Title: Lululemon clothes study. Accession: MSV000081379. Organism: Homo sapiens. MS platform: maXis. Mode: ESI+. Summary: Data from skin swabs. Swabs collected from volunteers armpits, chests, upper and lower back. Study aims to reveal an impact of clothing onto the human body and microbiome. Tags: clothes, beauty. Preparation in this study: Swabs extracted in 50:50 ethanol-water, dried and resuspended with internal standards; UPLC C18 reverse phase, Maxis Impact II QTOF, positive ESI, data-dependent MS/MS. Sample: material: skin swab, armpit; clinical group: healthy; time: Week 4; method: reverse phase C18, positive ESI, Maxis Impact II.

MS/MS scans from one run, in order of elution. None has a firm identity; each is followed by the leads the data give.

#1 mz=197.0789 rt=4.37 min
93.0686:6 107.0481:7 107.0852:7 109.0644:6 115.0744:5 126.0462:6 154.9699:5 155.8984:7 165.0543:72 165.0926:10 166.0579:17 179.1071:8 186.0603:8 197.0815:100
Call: Tentative composition C10H13O4+. Likely class: Benzene and substituted derivatives.
Fragment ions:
93.0686 C7H9+ loss of C3H4O4
107.0481 C7H7O+ loss of C3H6O3
107.0852 C8H11+ loss of C2H2O4
109.0644 C7H9O+ loss of C3H4O3
115.0744 C6H11O2+ loss of C4H2O2
165.0543 C9H9O3+ loss of CH4O
197.0815 C10H13O4+ precursor
Possible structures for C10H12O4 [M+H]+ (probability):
Methyl beta-orcinolcarboxylate, COC(=O)c1c(C)cc(O)c(C)c1O (13%)
something else (87%)

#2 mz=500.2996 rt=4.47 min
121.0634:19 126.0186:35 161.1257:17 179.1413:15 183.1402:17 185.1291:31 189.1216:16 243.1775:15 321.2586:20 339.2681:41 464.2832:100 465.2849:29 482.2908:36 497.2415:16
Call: [M+H]+ of C26H45NO6S; a weak lead is Taurodeoxycholic acid, CC(CCC(=O)NCCS(=O)(=O)O)C1CCC2C3CCC4CC(O)CCC4(C)C3CC(O)C12C or something close to it. Likely class: Steroids and steroid derivatives.
Fragment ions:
121.0634 C8H9O+
126.0186 C5H4NO3+
179.1413 C12H19O+
183.1402 C11H19O2+
243.1775 C14H27OS+
464.2832 C26H42NO4S+ loss of 2 H2O
482.2908 C26H44NO5S+ loss of H2O
Possible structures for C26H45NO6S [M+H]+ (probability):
Taurodeoxycholic acid, CC(CCC(=O)NCCS(=O)(=O)O)C1CCC2C3CCC4CC(O)CCC4(C)C3CC(O)C12C (10%)
Taurochenodeoxycholic acid, CC(CCC(=O)NCCS(=O)(=O)O)C1CCC2C3C(O)CC4CC(O)CCC4(C)C3CCC12C (3%)
something else (87%)

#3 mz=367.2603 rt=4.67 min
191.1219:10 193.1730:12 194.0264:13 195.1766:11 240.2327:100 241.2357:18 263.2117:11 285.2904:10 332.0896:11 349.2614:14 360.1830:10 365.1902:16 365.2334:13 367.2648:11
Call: Tentative composition C18H36N2NaO4+. This ion alone may not settle the call.
Fragment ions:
195.1766 C13H23O+ loss of C5H13N2NaO3
240.2327 C15H30NO+ loss of C3H6NNaO3

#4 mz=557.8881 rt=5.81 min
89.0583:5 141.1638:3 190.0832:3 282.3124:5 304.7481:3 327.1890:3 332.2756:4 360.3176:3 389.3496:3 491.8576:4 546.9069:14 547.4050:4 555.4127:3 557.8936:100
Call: Fragments with one fitting formula: 141.1638 C10H21+, 89.0583 C4H9O2+.

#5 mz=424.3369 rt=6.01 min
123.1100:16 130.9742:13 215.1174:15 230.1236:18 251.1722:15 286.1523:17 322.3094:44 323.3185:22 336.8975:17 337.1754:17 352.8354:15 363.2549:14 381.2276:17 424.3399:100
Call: No confident match or formula.

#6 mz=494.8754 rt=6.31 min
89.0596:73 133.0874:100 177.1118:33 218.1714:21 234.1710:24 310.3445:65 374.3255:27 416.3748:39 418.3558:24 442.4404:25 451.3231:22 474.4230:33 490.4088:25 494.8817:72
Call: Fragments with one fitting formula: 89.0596 C4H9O2+.

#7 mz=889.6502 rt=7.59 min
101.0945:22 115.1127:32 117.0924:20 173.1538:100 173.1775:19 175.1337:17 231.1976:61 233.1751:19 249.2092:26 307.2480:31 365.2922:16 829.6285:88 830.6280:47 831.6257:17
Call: Losses from the precursor: C2H4O2 to 829.6285. Fragments with one fitting formula: 173.1775 C8H21N4+.

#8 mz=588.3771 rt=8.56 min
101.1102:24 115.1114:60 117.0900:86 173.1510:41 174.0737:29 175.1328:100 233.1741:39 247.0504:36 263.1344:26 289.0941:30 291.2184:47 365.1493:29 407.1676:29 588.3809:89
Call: No annotation.

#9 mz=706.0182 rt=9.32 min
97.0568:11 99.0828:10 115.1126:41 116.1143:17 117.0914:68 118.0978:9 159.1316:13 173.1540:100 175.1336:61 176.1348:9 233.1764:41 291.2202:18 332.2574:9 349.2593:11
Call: Fragments with one fitting formula: 118.0978 C4H12N3O+.

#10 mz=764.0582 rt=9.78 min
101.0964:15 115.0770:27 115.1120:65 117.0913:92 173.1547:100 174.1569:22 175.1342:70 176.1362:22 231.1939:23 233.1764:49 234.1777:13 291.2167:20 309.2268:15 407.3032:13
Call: Fragments with one fitting formula: 115.0770 C6H11O2+.
